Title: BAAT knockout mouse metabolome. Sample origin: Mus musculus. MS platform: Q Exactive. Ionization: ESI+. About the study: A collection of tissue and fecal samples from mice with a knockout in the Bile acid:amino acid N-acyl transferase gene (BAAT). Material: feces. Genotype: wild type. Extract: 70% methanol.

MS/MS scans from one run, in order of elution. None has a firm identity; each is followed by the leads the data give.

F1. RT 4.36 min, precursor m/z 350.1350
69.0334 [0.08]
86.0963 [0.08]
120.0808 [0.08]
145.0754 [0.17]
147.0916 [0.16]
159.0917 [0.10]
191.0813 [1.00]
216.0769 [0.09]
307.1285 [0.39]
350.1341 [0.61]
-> C16H20N3O6+; most likely C16H19N3O6 as [M+H]+. No structure assigned. (p = 0.74).
Peak formulas, by exact mass: 350.1341 = precursor; 307.1285 = C15H19N2O5+ (loss of HNCO); 216.0769 = C11H10N3O2+; 191.0813 = C10H11N2O2+; 159.0917 = C10H11N2+; 147.0916 = C9H11N2+; 145.0754 = C9H9N2+; 120.0808 = C8H10N+; 86.0963 = C5H12N+; 69.0334 = C4H5O+

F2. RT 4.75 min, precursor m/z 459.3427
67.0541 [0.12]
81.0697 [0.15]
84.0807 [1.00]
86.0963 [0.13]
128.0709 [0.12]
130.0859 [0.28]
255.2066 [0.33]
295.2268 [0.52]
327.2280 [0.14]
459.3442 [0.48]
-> C24H47N2O6+; most likely C24H46N2O6 as [M+H]+. No structure assigned. (p = 0.72).
Peak formulas, by exact mass: 459.3442 = precursor; 327.2280 = C17H31N2O4+; 295.2268 = C18H31O3+; 255.2066 = C14H27N2O2+; 130.0859 = C6H12NO2+; 128.0709 = C6H10NO2+; 86.0963 = C5H12N+; 84.0807 = C5H10N+; 81.0697 = C6H9+; 67.0541 = C5H7+

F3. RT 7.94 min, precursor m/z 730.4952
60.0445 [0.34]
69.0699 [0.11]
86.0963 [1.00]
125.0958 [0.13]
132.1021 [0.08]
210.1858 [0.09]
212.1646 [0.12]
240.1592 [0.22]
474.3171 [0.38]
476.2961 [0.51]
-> Tentative composition C36H68N5O10+. (p = 0.58).
Peak formulas, by exact mass: 476.2961 = C22H42N3O8+; 474.3171 = C23H44N3O7+; 240.1592 = C13H22NO3+; 212.1646 = C12H22NO2+; 210.1858 = C13H24NO+; 132.1021 = C6H14NO2+; 125.0958 = C8H13O+; 86.0963 = C5H12N+; 69.0699 = C5H9+; 60.0445 = C2H6NO+

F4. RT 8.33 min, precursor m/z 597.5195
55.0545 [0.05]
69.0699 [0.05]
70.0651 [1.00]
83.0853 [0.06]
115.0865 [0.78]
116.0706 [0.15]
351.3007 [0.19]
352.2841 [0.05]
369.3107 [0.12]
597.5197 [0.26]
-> Tentatively 5-amino-2-(9-undecanoyloxynonadecanoylamino)pentanoic acid, CCCCCCCCCCC(=O)OC(CCCCCCCCCC)CCCCCCCC(=O)NC(CCCN)C(=O)O or a related isomer (C35H68N2O5, [M+H]+). (p = 0.52).
Peak formulas, by exact mass: 597.5197 = precursor; 369.3107 = C21H41N2O3+; 352.2841 = C21H38NO3+; 351.3007 = C21H39N2O2+; 116.0706 = C5H10NO2+; 115.0865 = C5H11N2O+; 83.0853 = C6H11+; 70.0651 = C4H8N+; 69.0699 = C5H9+; 55.0545 = C4H7+

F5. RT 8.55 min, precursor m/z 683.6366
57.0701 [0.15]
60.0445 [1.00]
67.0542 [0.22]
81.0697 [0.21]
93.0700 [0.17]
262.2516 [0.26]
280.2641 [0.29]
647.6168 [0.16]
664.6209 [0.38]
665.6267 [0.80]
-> Probably Cer 42:1;O4, C42H83NO5, as [M+H]+. What was isolated is the M+1 isotope of that ion. (p = 0.84)

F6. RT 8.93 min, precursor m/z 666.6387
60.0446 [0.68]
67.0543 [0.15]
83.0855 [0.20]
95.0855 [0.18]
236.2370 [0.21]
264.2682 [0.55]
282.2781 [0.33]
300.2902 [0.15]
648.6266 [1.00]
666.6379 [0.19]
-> Tentatively the lipid Cer 42:1;O3 (C42H83NO4, [M+H]+). (p = 0.52).
Peak formulas, by exact mass: 666.6379 = precursor; 648.6266 = C42H82NO3+ (loss of H2O); 300.2902 = C18H38NO2+; 282.2781 = C18H36NO+; 264.2682 = C18H34N+; 236.2370 = C16H30N+; 95.0855 = C7H11+; 83.0855 = C6H11+; 67.0543 = C5H7+; 60.0446 = C2H6NO+

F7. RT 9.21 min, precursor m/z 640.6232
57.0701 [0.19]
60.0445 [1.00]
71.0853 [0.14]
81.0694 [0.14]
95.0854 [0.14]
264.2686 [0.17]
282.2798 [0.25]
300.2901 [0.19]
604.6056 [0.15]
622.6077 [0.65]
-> Tentatively the lipid Cer 40:0;O3 (C40H81NO4, [M+H]+). (p = 0.60).
Peak formulas, by exact mass: 300.2901 = C18H38NO2+; 282.2798 = C18H36NO+; 264.2686 = C18H34N+; 95.0854 = C7H11+; 81.0694 = C6H9+; 71.0853 = C5H11+; 60.0445 = C2H6NO+; 57.0701 = C4H9+
